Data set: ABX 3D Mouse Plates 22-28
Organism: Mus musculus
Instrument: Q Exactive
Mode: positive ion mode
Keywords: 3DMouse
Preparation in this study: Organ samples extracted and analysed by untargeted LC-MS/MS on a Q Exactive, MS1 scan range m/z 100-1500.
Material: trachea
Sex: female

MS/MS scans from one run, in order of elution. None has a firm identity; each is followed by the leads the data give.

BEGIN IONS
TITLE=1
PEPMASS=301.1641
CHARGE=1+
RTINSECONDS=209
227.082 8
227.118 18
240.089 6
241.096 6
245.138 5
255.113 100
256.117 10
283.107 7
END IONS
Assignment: Tentative composition C15H25O6+. The call may need more than this one scan. Much of the strong signal is not assigned to this ion.

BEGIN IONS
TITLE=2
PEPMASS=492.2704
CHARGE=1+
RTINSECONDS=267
67.055 11 C5H7+
71.086 14 C5H11+
93.070 13 C7H9+
99.081 11 C6H11O+
109.101 10 C8H13+
151.111 10 C10H15O+
179.143 10 C12H19O+
277.215 52 C18H29O2+
351.253 100 C21H35O4+
431.217 13 C21H36O7P+ loss of C2H7NO
END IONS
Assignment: Tentative composition C23H43NO8P+. (p = 0.69)

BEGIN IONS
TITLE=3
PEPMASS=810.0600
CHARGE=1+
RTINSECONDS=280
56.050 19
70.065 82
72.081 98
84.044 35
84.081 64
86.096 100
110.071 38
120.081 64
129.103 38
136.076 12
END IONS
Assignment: Low-mass fragments fit 136.076 C8H10NO+, 129.103 C6H13N2O+, 120.081 C8H10N+, 110.071 C5H8N3+, 86.096 C5H12N+, 84.081 C5H10N+, 84.044 C4H6NO+, 72.081 C4H10N+, 70.065 C4H8N+, 56.050 C3H6N+. Possible markers: 120.081 (phenylalanine immonium), 110.071 (histidine immonium), 86.096 (leucine or isoleucine immonium).

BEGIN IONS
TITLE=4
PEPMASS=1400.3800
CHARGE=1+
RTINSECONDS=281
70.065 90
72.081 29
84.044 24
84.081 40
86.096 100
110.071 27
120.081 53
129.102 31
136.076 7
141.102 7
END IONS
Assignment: Low-mass fragments fit 141.102 C7H13N2O+, 136.076 C8H10NO+, 129.102 C6H13N2O+, 120.081 C8H10N+, 110.071 C5H8N3+, 86.096 C5H12N+, 84.081 C5H10N+, 84.044 C4H6NO+, 72.081 C4H10N+, 70.065 C4H8N+. Possible markers: 120.081 (phenylalanine immonium), 110.071 (histidine immonium), 86.096 (leucine or isoleucine immonium).

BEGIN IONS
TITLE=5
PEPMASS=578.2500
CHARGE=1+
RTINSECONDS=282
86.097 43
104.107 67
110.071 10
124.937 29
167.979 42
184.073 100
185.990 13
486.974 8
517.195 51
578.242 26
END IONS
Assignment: Low-mass fragments fit 110.071 C5H8N3+, 104.107 C5H14NO+, 86.097 C5H12N+. Possible markers: 104.107 (choline).

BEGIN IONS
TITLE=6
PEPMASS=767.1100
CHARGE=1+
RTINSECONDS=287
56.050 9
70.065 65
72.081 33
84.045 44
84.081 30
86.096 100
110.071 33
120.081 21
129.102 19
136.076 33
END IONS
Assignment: Low-mass fragments fit 136.076 C8H10NO+, 129.102 C6H13N2O+, 120.081 C8H10N+, 110.071 C5H8N3+, 86.096 C5H12N+, 84.081 C5H10N+, 84.045 C4H6NO+, 72.081 C4H10N+, 70.065 C4H8N+, 56.050 C3H6N+. Possible markers: 136.076 (tyrosine immonium), 120.081 (phenylalanine immonium), 110.071 (histidine immonium).

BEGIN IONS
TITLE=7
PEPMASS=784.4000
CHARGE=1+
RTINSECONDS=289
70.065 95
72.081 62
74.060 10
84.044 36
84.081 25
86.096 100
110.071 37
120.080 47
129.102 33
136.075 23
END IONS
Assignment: Low-mass fragments fit 136.075 C8H10NO+, 129.102 C6H13N2O+, 120.080 C8H10N+, 110.071 C5H8N3+, 86.096 C5H12N+, 84.081 C5H10N+, 84.044 C4H6NO+, 74.060 C3H8NO+, 72.081 C4H10N+, 70.065 C4H8N+. Possible markers: 136.075 (tyrosine immonium), 120.080 (phenylalanine immonium), 110.071 (histidine immonium).

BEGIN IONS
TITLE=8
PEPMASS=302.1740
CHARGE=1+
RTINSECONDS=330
55.018 12 C3H3O+
55.055 7 C4H7+
70.029 8 C3H4NO+
83.086 9 C6H11+
91.054 10 C7H7+
111.080 36 C7H11O+
144.081 25 C10H10N+
187.147 7 C14H19+
256.168 51
302.174 100 C18H24NO3+ (precursor)
END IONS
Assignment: Likely formula C18H23NO3 ([M+H]+, ion C18H24NO3+). (p = 0.74)
